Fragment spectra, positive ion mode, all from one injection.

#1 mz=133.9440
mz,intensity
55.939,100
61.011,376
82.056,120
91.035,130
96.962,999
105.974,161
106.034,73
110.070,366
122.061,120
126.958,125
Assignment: Reads as inorganic or metal-containing ion. A better scan would help confirm this. Confidence 0.78. RT 0.7 min.

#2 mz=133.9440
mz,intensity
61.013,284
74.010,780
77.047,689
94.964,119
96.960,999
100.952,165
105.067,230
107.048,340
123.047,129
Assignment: Reads as inorganic or metal-containing ion. A better scan would help confirm this. Confidence 0.78. RT 0.7 min.

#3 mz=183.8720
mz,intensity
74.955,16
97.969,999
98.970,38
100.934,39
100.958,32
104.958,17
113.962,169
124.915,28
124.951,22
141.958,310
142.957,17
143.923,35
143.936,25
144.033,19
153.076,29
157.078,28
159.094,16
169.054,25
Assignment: Reads as inorganic or metal-containing ion. Confidence 0.80. RT 0.7 min.

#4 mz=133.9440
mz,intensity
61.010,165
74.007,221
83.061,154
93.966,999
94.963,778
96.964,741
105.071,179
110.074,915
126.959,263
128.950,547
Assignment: Reads as inorganic or metal-containing ion. Confidence 0.65. RT 0.7 min.

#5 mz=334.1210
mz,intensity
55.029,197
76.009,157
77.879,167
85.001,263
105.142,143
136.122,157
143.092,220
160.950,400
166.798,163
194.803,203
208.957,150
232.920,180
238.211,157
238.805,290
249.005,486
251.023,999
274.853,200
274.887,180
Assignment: Low-mass fragments fit 55.029 C2H3N2+. RT 0.7 min.

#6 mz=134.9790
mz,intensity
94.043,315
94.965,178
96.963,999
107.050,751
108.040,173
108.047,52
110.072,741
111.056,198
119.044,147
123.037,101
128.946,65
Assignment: Not annotated. RT 0.8 min.

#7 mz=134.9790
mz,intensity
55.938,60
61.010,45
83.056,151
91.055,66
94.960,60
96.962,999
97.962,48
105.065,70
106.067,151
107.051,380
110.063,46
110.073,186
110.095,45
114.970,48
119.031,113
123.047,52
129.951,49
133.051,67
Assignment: No confident match or formula. RT 0.8 min.

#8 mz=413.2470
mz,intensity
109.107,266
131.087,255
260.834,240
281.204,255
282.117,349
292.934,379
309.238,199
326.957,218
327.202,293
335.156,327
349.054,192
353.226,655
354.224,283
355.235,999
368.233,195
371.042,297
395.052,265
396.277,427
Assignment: Precursor loses C2H4O2 to 353.226, C5H8O4 to 281.204. RT 0.8 min.

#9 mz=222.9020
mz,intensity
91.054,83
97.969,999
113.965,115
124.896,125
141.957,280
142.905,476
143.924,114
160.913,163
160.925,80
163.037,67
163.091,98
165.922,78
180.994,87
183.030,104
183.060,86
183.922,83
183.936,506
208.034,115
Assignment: Reads as inorganic or metal-containing ion. Confidence 0.65. RT 0.9 min.

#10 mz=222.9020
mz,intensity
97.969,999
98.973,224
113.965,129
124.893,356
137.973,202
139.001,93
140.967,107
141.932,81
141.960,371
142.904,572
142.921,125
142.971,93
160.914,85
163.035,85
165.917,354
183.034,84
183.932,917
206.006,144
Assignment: Reads as inorganic or metal-containing ion. Confidence 0.80. RT 0.9 min.

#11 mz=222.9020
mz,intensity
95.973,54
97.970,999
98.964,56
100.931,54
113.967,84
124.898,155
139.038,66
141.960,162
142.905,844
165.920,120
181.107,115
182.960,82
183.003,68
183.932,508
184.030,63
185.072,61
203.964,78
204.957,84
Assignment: Reads as inorganic or metal-containing ion. Confidence 0.80. RT 0.9 min.

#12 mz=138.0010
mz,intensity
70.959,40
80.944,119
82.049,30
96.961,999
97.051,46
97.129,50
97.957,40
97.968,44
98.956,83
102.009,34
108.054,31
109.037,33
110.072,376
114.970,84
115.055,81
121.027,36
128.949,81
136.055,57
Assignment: Not annotated. RT 1.0 min.

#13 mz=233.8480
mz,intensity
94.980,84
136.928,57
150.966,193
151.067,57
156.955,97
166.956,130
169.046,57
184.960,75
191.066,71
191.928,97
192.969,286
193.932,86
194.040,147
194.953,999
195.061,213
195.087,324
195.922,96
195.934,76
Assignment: Best ion formula, uncertain: C4BrCl2NNa+. A better scan would help confirm this. Much of the strong signal is not assigned to this ion. RT 1.0 min.

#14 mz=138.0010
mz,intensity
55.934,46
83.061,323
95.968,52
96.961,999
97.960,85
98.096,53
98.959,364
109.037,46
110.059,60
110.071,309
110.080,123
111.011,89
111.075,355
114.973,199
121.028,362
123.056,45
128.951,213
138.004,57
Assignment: Reads as inorganic or metal-containing ion. A better scan would help confirm this. Confidence 0.78. RT 1.0 min.

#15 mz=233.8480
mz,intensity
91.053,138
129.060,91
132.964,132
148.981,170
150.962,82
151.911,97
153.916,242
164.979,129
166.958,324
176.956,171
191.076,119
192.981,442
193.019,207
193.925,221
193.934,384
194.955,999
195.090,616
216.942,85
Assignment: Reads as inorganic or metal-containing ion. Confidence 0.65. RT 1.1 min.

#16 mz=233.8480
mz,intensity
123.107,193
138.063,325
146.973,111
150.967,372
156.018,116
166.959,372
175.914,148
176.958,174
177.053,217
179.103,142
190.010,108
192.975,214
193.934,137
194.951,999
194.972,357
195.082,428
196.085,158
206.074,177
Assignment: Best ion formula, uncertain: C4BrCl2NNa+. A better scan would help confirm this. Much of the strong signal is not assigned to this ion. RT 1.1 min.

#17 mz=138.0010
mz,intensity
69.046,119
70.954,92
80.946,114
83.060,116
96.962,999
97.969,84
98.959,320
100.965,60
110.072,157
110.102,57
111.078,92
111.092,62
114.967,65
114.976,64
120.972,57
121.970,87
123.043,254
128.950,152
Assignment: Reads as inorganic or metal-containing ion. Confidence 0.80. RT 1.1 min.

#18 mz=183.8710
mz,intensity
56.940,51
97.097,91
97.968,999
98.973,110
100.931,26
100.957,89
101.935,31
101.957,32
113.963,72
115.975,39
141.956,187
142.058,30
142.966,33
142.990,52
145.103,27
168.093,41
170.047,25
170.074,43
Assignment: Reads as inorganic or metal-containing ion. Confidence 0.80. RT 1.2 min.

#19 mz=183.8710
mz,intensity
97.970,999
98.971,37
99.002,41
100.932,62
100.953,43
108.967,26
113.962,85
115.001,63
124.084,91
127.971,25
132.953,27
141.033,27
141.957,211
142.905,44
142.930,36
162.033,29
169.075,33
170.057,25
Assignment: Reads as inorganic or metal-containing ion. Confidence 0.80. RT 1.2 min.

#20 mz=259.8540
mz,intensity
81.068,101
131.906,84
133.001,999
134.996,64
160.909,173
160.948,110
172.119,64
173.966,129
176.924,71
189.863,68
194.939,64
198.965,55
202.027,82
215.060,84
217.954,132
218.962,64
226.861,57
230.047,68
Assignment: Reads as inorganic or metal-containing ion. Confidence 0.65. RT 1.2 min.

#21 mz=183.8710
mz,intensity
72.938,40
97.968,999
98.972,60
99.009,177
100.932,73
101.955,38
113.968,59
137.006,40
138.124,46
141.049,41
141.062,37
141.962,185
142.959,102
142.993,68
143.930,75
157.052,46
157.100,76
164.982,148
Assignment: Reads as inorganic or metal-containing ion. A better scan would help confirm this. Confidence 0.78. RT 1.2 min.

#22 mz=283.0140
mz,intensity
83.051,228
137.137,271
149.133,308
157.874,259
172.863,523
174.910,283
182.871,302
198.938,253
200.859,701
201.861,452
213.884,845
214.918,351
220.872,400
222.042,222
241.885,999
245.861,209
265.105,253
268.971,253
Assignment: Reads as inorganic or metal-containing ion. Confidence 0.65. RT 1.2 min.

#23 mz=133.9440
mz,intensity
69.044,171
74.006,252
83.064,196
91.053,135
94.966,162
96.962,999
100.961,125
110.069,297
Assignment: Reads as inorganic or metal-containing ion. A better scan would help confirm this. Confidence 0.58. RT 1.2 min.

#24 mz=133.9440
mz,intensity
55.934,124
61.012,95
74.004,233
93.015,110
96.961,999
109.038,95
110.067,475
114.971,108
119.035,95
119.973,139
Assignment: Reads as inorganic or metal-containing ion. A better scan would help confirm this. Confidence 0.53. RT 1.2 min.

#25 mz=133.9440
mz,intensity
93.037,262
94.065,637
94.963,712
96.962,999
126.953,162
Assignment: Reads as inorganic or metal-containing ion. Confidence 0.65. RT 1.2 min.

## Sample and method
Instrument: Xevo TQ MS
Run type: blank
Study: L psaliote H35 pure compared on three substrates
Accession: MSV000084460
